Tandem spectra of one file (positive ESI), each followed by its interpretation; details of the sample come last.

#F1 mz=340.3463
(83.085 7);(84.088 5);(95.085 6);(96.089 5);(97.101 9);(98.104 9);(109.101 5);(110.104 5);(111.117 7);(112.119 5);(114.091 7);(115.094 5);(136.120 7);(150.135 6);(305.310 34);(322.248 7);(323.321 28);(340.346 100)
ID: Losses from the precursor: NH3 to 323.321, H2O + NH3 to 305.310. Small ions: 114.091 C6H12NO+, 111.117 C8H15+, 97.101 C7H13+, 95.085 C7H11+, 83.085 C6H11+. No confident formula. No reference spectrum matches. Retention 1307 s.

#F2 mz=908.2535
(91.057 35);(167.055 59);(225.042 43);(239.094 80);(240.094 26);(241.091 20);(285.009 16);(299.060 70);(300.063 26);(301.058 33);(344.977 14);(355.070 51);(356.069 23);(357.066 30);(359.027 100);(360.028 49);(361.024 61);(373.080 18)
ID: Reads as siloxane background ion. Retention 1426 s.

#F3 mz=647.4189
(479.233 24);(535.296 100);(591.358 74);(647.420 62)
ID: Losses from the precursor: C4H8 to 591.358. Formula candidates: C30H63O14+ 0.88. Top candidate: [M+H]+ of C30H62O14. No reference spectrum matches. Retention 1363 s.

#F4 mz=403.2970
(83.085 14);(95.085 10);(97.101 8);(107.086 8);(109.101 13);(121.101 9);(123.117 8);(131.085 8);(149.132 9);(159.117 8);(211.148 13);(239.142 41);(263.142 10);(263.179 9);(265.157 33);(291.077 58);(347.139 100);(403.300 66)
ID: Ion formula C29H39O+; adduct and structure open. Another ion of the same compound would help confirm this. Retention 1270 s.

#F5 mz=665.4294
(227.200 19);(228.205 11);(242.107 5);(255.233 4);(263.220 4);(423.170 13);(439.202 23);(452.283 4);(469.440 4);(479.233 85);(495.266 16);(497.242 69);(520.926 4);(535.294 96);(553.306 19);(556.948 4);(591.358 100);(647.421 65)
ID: Losses from the precursor: H2O to 647.421. Formula candidates: C31H61N4O11+ 0.19. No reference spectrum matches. Retention 1361 s.

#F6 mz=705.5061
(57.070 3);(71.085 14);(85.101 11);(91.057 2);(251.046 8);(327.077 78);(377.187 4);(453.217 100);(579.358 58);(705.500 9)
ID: Small ions: 85.101 C6H13+, 71.085 C5H11+. Formula candidates: C37H75N2O6P2+ 0.09. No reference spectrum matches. Retention 1372 s.

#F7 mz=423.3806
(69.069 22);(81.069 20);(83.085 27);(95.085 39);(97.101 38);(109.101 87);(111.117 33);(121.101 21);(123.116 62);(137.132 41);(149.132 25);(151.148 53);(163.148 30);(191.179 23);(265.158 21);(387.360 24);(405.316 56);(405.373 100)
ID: Losses from the precursor: 2 H2O to 387.360. Likely formula C27H50O3 ([M+H]+, ion C27H51O3+). Retention 1282 s.

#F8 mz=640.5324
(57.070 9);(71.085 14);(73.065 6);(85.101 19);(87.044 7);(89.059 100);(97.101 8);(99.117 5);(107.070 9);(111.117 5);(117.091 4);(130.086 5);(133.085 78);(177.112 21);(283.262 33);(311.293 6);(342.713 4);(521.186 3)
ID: [M+NH4]+ of C34H70O9; a weak lead is CCCCCCCCCCCCCCCCCCOCCOCCOCCOCCOCCOCCOCCOCCO or something close to it. Class: Organooxygen compounds. Retention 1323 s.
Ranked candidates for C34H70O9 [M+NH4]+: 0.37 CCCCCCCCCCCCCCCCCCOCCOCCOCCOCCOCCOCCOCCOCCO | 0.63 other

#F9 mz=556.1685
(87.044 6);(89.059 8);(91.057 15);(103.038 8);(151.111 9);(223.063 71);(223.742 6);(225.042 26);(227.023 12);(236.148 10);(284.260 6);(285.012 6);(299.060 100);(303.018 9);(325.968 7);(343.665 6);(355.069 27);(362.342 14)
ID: Reads as siloxane background ion. Retention 1301 s.

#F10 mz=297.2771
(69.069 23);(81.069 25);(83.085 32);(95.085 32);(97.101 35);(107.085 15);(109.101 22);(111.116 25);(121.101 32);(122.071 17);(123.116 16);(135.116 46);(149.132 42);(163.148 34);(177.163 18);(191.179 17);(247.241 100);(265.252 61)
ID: Losses from the precursor: CH4O to 265.252. Likely formula C19H36O2 ([M+H]+, ion C19H37O2+). Class: Fatty Acyls. Retention 1288 s.

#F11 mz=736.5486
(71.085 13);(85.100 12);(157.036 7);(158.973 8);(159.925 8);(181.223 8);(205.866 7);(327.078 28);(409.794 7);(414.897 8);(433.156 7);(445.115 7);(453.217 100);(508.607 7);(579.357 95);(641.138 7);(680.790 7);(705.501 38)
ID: Small ions: 85.100 C6H13+, 71.085 C5H11+. No confident formula. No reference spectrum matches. Retention 1370 s.

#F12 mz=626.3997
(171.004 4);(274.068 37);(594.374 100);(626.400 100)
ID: Losses from the precursor: CH4O to 594.374. Formula candidates: C30H61NO10P+ 0.59; C35H57NNaO7+ 0.10. Top candidate: [M+H]+ of C30H60NO10P. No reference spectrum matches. Retention 1310 s.

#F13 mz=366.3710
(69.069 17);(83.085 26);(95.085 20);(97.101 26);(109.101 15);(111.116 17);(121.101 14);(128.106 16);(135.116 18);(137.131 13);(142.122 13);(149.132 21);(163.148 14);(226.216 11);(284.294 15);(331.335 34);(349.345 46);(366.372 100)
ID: Losses from the precursor: NH3 to 349.345, H2O + NH3 to 331.335. Tentatively the lipid FA 24:1 amide (C24H47NO, [M+H]+). Retention 1348 s.

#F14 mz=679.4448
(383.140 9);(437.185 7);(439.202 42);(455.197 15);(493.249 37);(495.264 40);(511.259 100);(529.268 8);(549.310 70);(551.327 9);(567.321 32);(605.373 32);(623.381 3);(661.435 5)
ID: Tentative composition C42H64O5P+. Retention 1375 s.
Ranked candidates for C42H63O5P [M+H]+: 0.14 CC(C)(C)c1ccc(OP(=O)(Oc2ccc(C(C)(C)C)cc2C(C)(C)C)Oc2ccc(C(C)(C)CO)cc2C(C)(C)C)c(C(C)(C)C)c1 (in silico) | 0.86 other

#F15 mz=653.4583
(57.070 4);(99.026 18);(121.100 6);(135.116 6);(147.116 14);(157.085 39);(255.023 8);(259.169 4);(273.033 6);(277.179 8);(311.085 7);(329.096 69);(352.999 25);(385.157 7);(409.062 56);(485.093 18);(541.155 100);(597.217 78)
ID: Small ions: 157.085 C8H13O3+, 147.116 C11H15+, 135.116 C10H15+, 121.100 C9H13+. No confident formula. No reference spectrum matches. Retention 1276 s.

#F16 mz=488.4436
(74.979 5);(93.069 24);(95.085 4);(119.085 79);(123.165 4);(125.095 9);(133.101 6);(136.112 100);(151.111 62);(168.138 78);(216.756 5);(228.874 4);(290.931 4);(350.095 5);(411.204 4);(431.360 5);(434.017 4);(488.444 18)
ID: Tentative composition C32H58NO2+. Retention 1399 s.

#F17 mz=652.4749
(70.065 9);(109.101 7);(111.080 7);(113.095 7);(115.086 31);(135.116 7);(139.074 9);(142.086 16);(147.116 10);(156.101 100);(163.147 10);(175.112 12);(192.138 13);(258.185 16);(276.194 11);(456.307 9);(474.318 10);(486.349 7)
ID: Tentative composition C37H66NO8+. Retention 1248 s.

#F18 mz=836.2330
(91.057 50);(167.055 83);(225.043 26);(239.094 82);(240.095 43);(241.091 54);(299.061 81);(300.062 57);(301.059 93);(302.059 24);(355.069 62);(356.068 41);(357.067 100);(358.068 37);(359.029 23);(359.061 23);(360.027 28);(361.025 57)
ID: No confident formula. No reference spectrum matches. Retention 1396 s.

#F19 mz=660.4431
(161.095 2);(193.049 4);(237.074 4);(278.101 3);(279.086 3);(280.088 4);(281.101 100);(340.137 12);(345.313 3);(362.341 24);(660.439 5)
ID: Formula candidates: C38H62NO8+ 0.82. Top candidate: [M+H]+ of C38H61NO8. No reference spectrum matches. Retention 1316 s.

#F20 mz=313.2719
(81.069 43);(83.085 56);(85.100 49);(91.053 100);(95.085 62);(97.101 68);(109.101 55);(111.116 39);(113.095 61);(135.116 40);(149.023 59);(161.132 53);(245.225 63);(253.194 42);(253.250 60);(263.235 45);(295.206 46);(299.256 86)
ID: Losses from the precursor: C2H4O2 to 253.250. Likely formula C19H36O3 ([M+H]+, ion C19H37O3+). Retention 1246 s.

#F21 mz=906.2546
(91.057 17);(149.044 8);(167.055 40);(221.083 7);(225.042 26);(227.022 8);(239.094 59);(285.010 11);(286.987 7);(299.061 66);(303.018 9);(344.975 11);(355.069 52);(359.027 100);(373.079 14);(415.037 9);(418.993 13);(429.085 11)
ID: Reads as siloxane background ion. Retention 1425 s.

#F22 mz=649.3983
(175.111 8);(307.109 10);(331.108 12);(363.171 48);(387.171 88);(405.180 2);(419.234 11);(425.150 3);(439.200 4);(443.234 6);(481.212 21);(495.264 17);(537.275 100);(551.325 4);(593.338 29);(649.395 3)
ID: Losses from the precursor: C4H8 to 593.338. Formula candidates: C40H58O5P+ 0.61. Top candidate: [M+H]+ of C40H57O5P. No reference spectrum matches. Retention 1378 s.

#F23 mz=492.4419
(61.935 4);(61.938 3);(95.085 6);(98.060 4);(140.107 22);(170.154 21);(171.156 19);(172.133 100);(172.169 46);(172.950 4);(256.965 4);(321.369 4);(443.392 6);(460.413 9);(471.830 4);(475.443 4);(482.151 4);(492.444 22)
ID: Small ions: 172.169 C10H22NO+, 172.133 C9H18NO2+, 140.107 C8H14NO+, 95.085 C7H11+. No confident formula. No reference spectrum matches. Retention 1370 s.

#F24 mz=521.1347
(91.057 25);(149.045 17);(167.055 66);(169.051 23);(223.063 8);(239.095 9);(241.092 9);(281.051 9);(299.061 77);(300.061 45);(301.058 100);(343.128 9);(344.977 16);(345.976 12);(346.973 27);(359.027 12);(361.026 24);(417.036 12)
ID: Small ions: 149.045 C6H5N4O+. No confident formula. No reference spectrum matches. Retention 1420 s.

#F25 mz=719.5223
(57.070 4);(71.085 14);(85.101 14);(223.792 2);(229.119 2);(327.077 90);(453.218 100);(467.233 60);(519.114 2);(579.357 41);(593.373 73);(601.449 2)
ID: Small ions: 85.101 C6H13+, 71.085 C5H11+. No confident formula. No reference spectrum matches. Retention 1371 s.

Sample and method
Source given for the study: environmental samples
Instrument: LTQ Orbitrap Elite
Study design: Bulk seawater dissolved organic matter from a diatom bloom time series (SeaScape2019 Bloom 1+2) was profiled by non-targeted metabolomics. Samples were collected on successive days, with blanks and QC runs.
Extract: solid phase extraction, PPL 200 mg
Material: bulk seawater dissolved organic matter
Data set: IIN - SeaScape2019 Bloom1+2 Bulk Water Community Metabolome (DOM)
Keywords: Exometabolome, DOM, non-targeted Metabolomics, Ocean Community Metabolome
Accession: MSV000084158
